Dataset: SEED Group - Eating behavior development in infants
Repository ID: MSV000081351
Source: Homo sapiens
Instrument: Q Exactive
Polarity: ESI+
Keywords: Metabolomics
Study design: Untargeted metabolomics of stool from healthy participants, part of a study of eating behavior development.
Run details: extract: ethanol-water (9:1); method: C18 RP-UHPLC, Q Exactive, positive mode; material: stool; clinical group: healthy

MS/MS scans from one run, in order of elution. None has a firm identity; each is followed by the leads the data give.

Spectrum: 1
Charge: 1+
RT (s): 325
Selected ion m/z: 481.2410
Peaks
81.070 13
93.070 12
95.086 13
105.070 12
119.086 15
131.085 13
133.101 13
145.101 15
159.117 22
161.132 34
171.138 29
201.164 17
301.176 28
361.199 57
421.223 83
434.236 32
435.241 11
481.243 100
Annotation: Tentative composition C23H38NaO9+.
Peak assignments: m/z 81.070 C6H9+; m/z 93.070 C7H9+; m/z 95.086 C7H11+; m/z 105.070 C8H9+; m/z 119.086 C9H11+; m/z 131.085 C10H11+; m/z 145.101 C11H13+; m/z 159.117 C12H15+; m/z 161.132 C12H17+; m/z 171.138 C10H19O2+; m/z 201.164 C15H21+; m/z 301.176 C17H26NaO3+ loss of C6H12O6; m/z 361.199 C19H30NaO5+ loss of C4H8O4; m/z 421.223 C23H33O7+ loss of H5NaO2; m/z 481.243 C23H38NaO9+ precursor

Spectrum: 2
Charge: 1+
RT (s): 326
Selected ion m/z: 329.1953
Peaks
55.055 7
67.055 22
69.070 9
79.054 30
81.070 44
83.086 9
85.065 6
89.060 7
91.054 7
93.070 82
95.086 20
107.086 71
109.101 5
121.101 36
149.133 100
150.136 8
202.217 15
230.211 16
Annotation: C17H29O6+; most likely C17H28O6 as [M+H]+. No structure assigned.
Peak assignments: m/z 55.055 C4H7+; m/z 67.055 C5H7+; m/z 69.070 C5H9+; m/z 79.054 C6H7+; m/z 81.070 C6H9+; m/z 83.086 C6H11+; m/z 85.065 C5H9O+; m/z 89.060 C4H9O2+; m/z 91.054 C7H7+; m/z 93.070 C7H9+; m/z 95.086 C7H11+; m/z 107.086 C8H11+; m/z 109.101 C8H13+; m/z 121.101 C9H13+; m/z 149.133 C11H17+ loss of C6H12O6

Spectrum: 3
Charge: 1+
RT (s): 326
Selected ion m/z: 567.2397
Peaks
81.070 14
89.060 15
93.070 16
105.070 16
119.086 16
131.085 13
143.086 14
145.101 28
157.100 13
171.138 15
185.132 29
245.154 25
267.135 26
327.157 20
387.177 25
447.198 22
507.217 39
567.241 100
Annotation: Tentative composition C26H40NaO12+.
Peak assignments: m/z 81.070 C6H9+; m/z 89.060 C4H9O2+; m/z 93.070 C7H9+; m/z 105.070 C8H9+; m/z 119.086 C9H11+; m/z 131.085 C10H11+; m/z 143.086 C11H11+; m/z 145.101 C11H13+; m/z 157.100 C12H13+; m/z 171.138 C10H19O2+; m/z 185.132 C14H17+; m/z 245.154 C16H21O2+; m/z 267.135 C16H20NaO2+; m/z 327.157 C18H24NaO4+; m/z 387.177 C20H28NaO6+ loss of C6H12O6; m/z 447.198 C22H32NaO8+ loss of C4H8O4; m/z 567.241 C26H40NaO12+ precursor

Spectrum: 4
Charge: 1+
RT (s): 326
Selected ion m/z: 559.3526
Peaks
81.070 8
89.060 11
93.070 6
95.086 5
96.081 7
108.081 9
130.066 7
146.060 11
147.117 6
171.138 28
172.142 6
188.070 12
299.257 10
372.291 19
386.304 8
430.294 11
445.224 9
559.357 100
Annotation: Fragments with one fitting formula: 171.138 C10H19O2+, 147.117 C11H15+, 130.066 C9H8N+, 108.081 C7H10N+, 96.081 C6H10N+, 95.086 C7H11+, 93.070 C7H9+, 89.060 C4H9O2+, 81.070 C6H9+. No formula scored well. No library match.

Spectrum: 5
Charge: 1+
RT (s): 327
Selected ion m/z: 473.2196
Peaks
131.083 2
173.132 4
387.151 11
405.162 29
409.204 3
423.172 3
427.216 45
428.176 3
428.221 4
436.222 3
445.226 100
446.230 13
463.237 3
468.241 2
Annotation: Formula candidates: C26H34ClN2O4+ 0.25. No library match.

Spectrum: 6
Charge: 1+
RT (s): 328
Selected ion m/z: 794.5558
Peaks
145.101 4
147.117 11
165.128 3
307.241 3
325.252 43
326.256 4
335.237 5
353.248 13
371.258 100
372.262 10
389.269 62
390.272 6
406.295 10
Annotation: C48H76NO8+; most likely C24H36O4 as [2M+NH4]+. No structure assigned. Likely class: Steroids and steroid derivatives. This ion alone may not settle the call.
Peak assignments: m/z 147.117 C11H15+; m/z 325.252 C23H33O+; m/z 335.237 C24H31O+; m/z 353.248 C24H33O2+; m/z 371.258 C24H35O3+; m/z 389.269 C24H37O4+; m/z 406.295 C24H40NO4+

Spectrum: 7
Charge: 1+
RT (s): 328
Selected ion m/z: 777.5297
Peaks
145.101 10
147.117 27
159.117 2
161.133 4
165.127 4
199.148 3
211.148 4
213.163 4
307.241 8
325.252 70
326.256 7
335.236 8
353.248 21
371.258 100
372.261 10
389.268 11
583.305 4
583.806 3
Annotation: Tentative composition C48H73O8+.
Peak assignments: m/z 145.101 C11H13+; m/z 147.117 C11H15+; m/z 161.133 C12H17+; m/z 165.127 C11H17O+; m/z 307.241 C23H31+; m/z 325.252 C23H33O+; m/z 335.236 C24H31O+; m/z 353.248 C24H33O2+; m/z 371.258 C24H35O3+; m/z 389.268 C24H37O4+

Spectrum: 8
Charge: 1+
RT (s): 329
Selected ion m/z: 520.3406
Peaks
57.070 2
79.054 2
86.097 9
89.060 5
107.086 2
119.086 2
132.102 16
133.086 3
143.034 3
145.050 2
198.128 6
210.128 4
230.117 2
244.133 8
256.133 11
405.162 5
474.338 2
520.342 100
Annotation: Fragments with one fitting formula: 145.050 C6H9O4+, 143.034 C6H7O4+, 132.102 C6H14NO2+, 119.086 C9H11+, 107.086 C8H11+, 89.060 C4H9O2+, 86.097 C5H12N+, 79.054 C6H7+, 57.070 C4H9+. No formula scored well. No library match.

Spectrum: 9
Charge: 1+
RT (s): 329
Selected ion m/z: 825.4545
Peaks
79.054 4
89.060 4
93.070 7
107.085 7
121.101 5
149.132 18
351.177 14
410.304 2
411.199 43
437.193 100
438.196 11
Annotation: Fragments with one fitting formula: 149.132 C11H17+, 107.085 C8H11+, 93.070 C7H9+. No formula scored well. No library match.

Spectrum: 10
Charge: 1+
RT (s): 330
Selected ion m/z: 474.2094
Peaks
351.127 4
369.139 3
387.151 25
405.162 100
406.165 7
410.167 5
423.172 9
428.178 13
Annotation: Formula candidates: C18H37NO11P+ 0.17. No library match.

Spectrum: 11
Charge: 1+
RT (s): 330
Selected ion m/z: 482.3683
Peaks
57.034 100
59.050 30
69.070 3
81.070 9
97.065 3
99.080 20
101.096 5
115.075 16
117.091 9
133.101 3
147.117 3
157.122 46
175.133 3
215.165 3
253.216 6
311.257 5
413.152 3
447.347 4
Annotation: C24H52NO8+; most likely C24H48O8 as [M+NH4]+. No structure assigned.
Peak assignments: m/z 57.034 C3H5O+; m/z 59.050 C3H7O+; m/z 81.070 C6H9+; m/z 99.080 C6H11O+; m/z 101.096 C6H13O+; m/z 115.075 C6H11O2+; m/z 117.091 C6H13O2+; m/z 157.122 C9H17O2+; m/z 253.216 C16H29O2+
Ranked candidates for C24H48O8 [M+NH4]+: 10% C=CCOCC(C)OCC(C)OCC(C)OCC(C)OCC(C)OCC(C)OCC(C)O (in silico); 8% 1,5,9,13,17,21,25,29-octaoxacyclodotriacontane, C1COCCCOCCCOCCCOCCCOCCCOCCCOCCCOC1; 82% none of these

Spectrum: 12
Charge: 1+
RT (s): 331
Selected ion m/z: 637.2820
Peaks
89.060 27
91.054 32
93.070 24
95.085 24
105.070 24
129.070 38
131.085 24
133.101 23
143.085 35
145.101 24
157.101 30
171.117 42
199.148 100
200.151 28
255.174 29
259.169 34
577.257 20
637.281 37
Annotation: Tentative composition C30H46NaO13+.
Peak assignments: m/z 89.060 C4H9O2+; m/z 91.054 C7H7+; m/z 93.070 C7H9+; m/z 95.085 C7H11+; m/z 105.070 C8H9+; m/z 129.070 C10H9+; m/z 131.085 C10H11+; m/z 143.085 C11H11+; m/z 145.101 C11H13+; m/z 157.101 C12H13+; m/z 171.117 C13H15+; m/z 199.148 C15H19+; m/z 255.174 C18H23O+; m/z 259.169 C17H23O2+; m/z 637.281 C30H46NaO13+ precursor

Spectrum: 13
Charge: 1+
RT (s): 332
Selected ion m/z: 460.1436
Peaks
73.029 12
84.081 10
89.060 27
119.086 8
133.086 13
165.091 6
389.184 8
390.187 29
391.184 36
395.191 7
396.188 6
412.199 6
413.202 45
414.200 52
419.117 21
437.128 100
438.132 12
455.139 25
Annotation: Fragments with one fitting formula: 119.086 C9H11+, 89.060 C4H9O2+, 84.081 C5H10N+, 73.029 C3H5O2+. No formula scored well. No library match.

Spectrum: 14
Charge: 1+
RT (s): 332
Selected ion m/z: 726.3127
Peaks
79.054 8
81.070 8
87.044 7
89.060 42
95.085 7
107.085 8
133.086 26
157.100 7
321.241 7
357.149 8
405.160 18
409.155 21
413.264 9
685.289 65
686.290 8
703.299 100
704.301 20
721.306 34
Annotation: Fragments with one fitting formula: 107.085 C8H11+, 95.085 C7H11+, 89.060 C4H9O2+, 87.044 C4H7O2+, 81.070 C6H9+, 79.054 C6H7+. No formula scored well. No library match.

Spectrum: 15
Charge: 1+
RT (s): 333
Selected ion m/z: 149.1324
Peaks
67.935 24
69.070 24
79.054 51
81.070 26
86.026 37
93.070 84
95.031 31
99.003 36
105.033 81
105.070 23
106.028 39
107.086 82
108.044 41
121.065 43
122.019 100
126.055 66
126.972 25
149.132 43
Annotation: Ion formula C11H17+; adduct and structure open. This scan alone may not settle the call.

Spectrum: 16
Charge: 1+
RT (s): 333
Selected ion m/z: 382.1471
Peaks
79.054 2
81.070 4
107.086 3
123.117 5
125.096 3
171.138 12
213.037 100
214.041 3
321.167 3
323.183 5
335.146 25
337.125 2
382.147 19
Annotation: Fragments with one fitting formula: 171.138 C10H19O2+. Formula candidates: C16H25NNaO8+ 0.25. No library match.

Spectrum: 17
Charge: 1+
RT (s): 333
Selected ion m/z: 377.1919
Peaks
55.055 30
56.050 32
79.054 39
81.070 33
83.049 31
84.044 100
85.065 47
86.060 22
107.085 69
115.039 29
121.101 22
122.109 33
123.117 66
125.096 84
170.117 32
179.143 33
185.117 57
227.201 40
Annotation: Tentative composition C19H30NaO6+. This scan alone may not settle the call.
Peak assignments: m/z 55.055 C4H7+; m/z 79.054 C6H7+; m/z 81.070 C6H9+; m/z 83.049 C5H7O+; m/z 85.065 C5H9O+; m/z 107.085 C8H11+; m/z 115.039 C5H7O3+; m/z 121.101 C9H13+; m/z 123.117 C9H15+; m/z 125.096 C8H13O+; m/z 179.143 C12H19O+ loss of C7H11NaO5; m/z 185.117 C10H17O3+ loss of C9H13NaO3; m/z 227.201 C14H27O2+ loss of C5H3NaO4

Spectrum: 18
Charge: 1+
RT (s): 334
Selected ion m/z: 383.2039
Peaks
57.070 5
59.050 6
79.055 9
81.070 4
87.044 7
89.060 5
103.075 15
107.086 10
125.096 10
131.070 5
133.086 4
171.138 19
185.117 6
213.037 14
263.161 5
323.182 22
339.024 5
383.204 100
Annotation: C18H32NaO7+; most likely C18H32O7 as [M+Na]+. No structure assigned.
Peak assignments: m/z 57.070 C4H9+; m/z 59.050 C3H7O+; m/z 79.055 C6H7+; m/z 81.070 C6H9+; m/z 87.044 C4H7O2+; m/z 89.060 C4H9O2+; m/z 103.075 C5H11O2+; m/z 107.086 C8H11+; m/z 125.096 C8H13O+; m/z 131.070 C6H11O3+; m/z 171.138 C10H19O2+; m/z 185.117 C10H17O3+ loss of C8H15NaO4; m/z 213.037 C7H10NaO6+ loss of C11H22O; m/z 263.161 C14H24NaO3+ loss of C4H8O4; m/z 323.182 C16H28NaO5+ loss of C2H4O2; m/z 383.204 C18H32NaO7+ precursor

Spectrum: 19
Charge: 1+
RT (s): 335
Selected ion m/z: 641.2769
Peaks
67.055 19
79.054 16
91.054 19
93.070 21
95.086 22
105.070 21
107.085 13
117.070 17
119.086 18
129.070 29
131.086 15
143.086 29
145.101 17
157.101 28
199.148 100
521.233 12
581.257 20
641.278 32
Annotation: Losses from the precursor: C2H4O2 to 581.257. Fragments with one fitting formula: 157.101 C12H13+, 145.101 C11H13+, 143.086 C11H11+, 131.086 C10H11+, 129.070 C10H9+, 119.086 C9H11+, 117.070 C9H9+, 107.085 C8H11+, 105.070 C8H9+, 95.086 C7H11+, 93.070 C7H9+, 91.054 C7H7+, 79.054 C6H7+, 67.055 C5H7+. Formula candidates: C26H45N2O16+ 0.27. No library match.

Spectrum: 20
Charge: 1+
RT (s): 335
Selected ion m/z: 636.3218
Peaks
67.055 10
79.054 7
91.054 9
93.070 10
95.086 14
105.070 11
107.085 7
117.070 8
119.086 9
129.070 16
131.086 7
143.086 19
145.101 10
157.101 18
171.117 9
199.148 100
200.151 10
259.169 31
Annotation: Formula candidates: C29H50NO14+ 0.81. Top candidate: [M+NH4]+ of C29H46O14. Under C29H50NO14+: peaks explained: 259.169 C17H23O2+, 199.148 C15H19+, 171.117 C13H15+, 157.101 C12H13+, 145.101 C11H13+, 143.086 C11H11+, 131.086 C10H11+, 129.070 C10H9+, 119.086 C9H11+, 117.070 C9H9+, 107.085 C8H11+, 105.070 C8H9+, 95.086 C7H11+, 93.070 C7H9+, 91.054 C7H7+, 79.054 C6H7+, 67.055 C5H7+. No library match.

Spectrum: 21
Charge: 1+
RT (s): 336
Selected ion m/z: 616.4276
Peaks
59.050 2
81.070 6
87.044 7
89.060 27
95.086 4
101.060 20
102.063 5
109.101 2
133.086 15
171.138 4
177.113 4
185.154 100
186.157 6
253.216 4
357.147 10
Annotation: [M+NH4]+ of C29H58O12; best candidate, uncertain: CCCCCCCCC(=O)OCCOCCOCCOCCOCCOCCOCCOCCOCCOCCO.
Peak assignments: m/z 81.070 C6H9+; m/z 87.044 C4H7O2+; m/z 89.060 C4H9O2+; m/z 95.086 C7H11+; m/z 101.060 C5H9O2+; m/z 171.138 C10H19O2+; m/z 177.113 C8H17O4+; m/z 185.154 C11H21O2+
Ranked candidates for C29H58O12 [M+NH4]+: 62% CCCCCCCCC(=O)OCCOCCOCCOCCOCCOCCOCCOCCOCCOCCO; 38% none of these

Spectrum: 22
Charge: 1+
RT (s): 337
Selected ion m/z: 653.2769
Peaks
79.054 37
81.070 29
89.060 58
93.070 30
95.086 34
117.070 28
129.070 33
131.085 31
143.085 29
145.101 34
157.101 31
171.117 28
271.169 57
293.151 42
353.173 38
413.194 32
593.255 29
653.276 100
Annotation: Losses from the precursor: C2H4O2 to 593.255. Fragments with one fitting formula: 171.117 C13H15+, 157.101 C12H13+, 145.101 C11H13+, 143.085 C11H11+, 131.085 C10H11+, 129.070 C10H9+, 117.070 C9H9+, 95.086 C7H11+, 93.070 C7H9+, 89.060 C4H9O2+, 81.070 C6H9+, 79.054 C6H7+. Formula candidates: C30H46NaO14+ 0.12. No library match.

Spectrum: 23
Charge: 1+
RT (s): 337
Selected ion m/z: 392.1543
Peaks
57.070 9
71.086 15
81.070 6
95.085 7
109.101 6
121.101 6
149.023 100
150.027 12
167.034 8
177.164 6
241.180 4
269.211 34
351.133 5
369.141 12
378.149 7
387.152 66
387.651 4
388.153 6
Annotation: Fragments with one fitting formula: 121.101 C9H13+, 109.101 C8H13+, 95.085 C7H11+, 81.070 C6H9+, 71.086 C5H11+, 57.070 C4H9+. No formula scored well. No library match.

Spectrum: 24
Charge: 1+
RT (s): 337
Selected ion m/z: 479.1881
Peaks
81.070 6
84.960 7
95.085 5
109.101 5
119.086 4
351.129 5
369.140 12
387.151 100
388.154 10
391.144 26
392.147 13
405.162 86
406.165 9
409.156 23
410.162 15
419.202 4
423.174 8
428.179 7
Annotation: Fragments with one fitting formula: 95.085 C7H11+, 81.070 C6H9+. No formula scored well. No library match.

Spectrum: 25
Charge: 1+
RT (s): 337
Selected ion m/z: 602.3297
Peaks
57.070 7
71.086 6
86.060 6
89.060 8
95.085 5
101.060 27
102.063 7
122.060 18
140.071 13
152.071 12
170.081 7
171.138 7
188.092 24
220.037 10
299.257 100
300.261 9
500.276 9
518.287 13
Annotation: Fragments with one fitting formula: 171.138 C10H19O2+, 170.081 C8H12NO3+, 152.071 C8H10NO2+, 140.071 C7H10NO2+, 122.060 C7H8NO+, 101.060 C5H9O2+, 95.085 C7H11+, 89.060 C4H9O2+, 86.060 C4H8NO+, 71.086 C5H11+, 57.070 C4H9+. Formula candidates: C26H53NO12P+ 0.45; C31H49NNaO9+ 0.12. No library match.
